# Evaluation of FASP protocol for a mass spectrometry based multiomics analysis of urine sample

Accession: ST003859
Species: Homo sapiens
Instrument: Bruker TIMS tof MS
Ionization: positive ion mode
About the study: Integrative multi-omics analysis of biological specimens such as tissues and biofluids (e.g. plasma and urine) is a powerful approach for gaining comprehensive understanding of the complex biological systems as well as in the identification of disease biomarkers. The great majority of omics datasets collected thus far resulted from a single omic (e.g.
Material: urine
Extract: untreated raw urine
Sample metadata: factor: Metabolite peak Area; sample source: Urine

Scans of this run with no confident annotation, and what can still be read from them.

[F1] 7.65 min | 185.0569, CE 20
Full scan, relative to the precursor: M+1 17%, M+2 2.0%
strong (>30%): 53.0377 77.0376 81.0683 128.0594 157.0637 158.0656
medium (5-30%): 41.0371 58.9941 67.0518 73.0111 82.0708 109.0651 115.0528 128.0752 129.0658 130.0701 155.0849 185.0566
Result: Best ion formula, uncertain: C12H9O2+. This scan alone may not settle the call. Much of the strong signal is not assigned to this ion.

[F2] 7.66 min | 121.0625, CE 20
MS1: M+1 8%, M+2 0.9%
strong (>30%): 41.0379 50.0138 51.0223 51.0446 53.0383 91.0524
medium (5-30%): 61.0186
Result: Precursor loses CH2O to 91.0524. Low-mass fragments fit 41.0379 C3H5+. Formula: undetermined. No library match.

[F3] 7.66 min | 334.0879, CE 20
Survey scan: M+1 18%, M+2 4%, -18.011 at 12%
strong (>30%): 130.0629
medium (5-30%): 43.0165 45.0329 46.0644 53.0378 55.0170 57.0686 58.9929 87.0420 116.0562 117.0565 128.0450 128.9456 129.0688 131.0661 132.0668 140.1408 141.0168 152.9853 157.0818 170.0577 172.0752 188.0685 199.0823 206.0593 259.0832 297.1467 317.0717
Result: Best ion formula, uncertain: C14H17NNaO7+. Another ion of the same compound would help confirm this.
Assigned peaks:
- 43.0165 = C2H3O+
- 45.0329 = C2H5O+
- 46.0644 = C2H8N+
- 57.0686 = C4H9+
- 87.0420 = C4H7O2+
- 128.0450 = C7H7NNa+
- 129.0688 = C10H9+
- 172.0752 = C11H10NO+

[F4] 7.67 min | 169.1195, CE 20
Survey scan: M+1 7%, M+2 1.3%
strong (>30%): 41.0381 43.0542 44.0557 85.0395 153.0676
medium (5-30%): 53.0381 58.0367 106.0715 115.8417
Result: The ion is C10H17O2+. This scan alone may not settle the call.
Assigned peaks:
- 41.0381 = C3H5+
- 43.0542 = C3H7+
- 53.0381 = C4H5+

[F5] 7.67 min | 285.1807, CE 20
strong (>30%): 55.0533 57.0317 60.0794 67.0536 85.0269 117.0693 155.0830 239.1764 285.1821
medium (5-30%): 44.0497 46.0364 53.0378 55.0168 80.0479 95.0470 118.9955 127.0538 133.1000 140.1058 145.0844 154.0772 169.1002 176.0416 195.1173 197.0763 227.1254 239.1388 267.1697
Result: Best ion formula, uncertain: C19H25O2+. This scan alone may not settle the call.
Assigned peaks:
- 53.0378 = C4H5+
- 55.0168 = C3H3O+
- 55.0533 = C4H7+
- 57.0317 = C3H5O+
- 67.0536 = C5H7+
- 85.0269 = C4H5O2+
- 95.0470 = C6H7O+
- 117.0693 = C9H9+
- 127.0538 = C10H7+
- 133.1000 = C10H13+
- 155.0830 = C12H11+
- 169.1002 = C13H13+
- 195.1173 = C15H15+ loss of C4H10O2
- 239.1764 = C18H23+ loss of CH2O2
- 285.1821 = C19H25O2+ precursor

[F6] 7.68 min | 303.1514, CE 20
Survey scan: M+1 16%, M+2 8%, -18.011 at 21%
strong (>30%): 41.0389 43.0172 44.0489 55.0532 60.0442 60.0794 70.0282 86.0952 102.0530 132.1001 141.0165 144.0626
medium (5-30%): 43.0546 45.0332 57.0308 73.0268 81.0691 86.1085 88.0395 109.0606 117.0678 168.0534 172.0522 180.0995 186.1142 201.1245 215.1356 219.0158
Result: Best ion formula, uncertain: C13H23N2O6+. This scan alone may not settle the call.
Assigned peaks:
- 41.0389 = C3H5+
- 43.0172 = C2H3O+
- 43.0546 = C3H7+
- 44.0489 = C2H6N+
- 45.0332 = C2H5O+
- 55.0532 = C4H7+
- 60.0442 = C2H6NO+
- 60.0794 = C3H10N+
- 70.0282 = C3H4NO+
- 73.0268 = C3H5O2+
- 81.0691 = C6H9+
- 86.0952 = C5H12N+
- 88.0395 = C3H6NO2+
- 102.0530 = C4H8NO2+
- 109.0606 = C2H9N2O3+
- 117.0678 = C9H9+
- 132.1001 = C6H14NO2+
- 141.0165 = C6H5O4+
- 180.0995 = C10H14NO2+
- 201.1245 = C9H17N2O3+
- 215.1356 = C10H19N2O3+ loss of C3H4O3
Possible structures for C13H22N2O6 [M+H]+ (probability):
- CC(=O)NC(CCC(=O)NC(CC(C)C)C(=O)O)C(=O)O (in silico) (6%)
- CC(=O)NC(CCC(=O)O)C(=O)NC(CC(C)C)C(=O)O (in silico) (4%)
- not listed (90%)

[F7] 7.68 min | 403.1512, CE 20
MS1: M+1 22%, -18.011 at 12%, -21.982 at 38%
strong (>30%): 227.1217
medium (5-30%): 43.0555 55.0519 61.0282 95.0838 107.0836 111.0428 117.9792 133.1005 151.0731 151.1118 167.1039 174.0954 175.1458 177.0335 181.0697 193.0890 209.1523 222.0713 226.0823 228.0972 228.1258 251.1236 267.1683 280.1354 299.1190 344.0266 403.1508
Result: Best ion formula, uncertain: C16H28NaO10+. This scan alone may not settle the call.
Assigned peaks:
- 43.0555 = C3H7+
- 61.0282 = C2H5O2+
- 133.1005 = C10H13+
- 151.1118 = C10H15O+
- 181.0697 = C6H13O6+
- 227.1217 = C10H20NaO4+
- 403.1508 = C16H28NaO10+ precursor

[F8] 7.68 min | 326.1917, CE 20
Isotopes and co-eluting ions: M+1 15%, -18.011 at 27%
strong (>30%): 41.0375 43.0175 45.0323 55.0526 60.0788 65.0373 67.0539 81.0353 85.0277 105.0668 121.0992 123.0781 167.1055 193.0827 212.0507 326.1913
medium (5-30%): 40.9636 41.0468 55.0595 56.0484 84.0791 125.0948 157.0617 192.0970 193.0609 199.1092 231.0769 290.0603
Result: Best ion formula, uncertain: C17H28NO5+. The call may need more than this one scan.
Assigned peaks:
- 41.0375 = C3H5+
- 43.0175 = C2H3O+
- 45.0323 = C2H5O+
- 55.0526 = C4H7+
- 56.0484 = C3H6N+
- 60.0788 = C3H10N+
- 65.0373 = C5H5+
- 67.0539 = C5H7+
- 84.0791 = C5H10N+
- 85.0277 = C4H5O2+
- 121.0992 = C9H13+
- 123.0781 = C8H11O+
- 125.0948 = C8H13O+
- 167.1055 = C10H15O2+
- 193.0827 = C11H13O3+
- 199.1092 = C14H15O+
- 326.1913 = C17H28NO5+ precursor
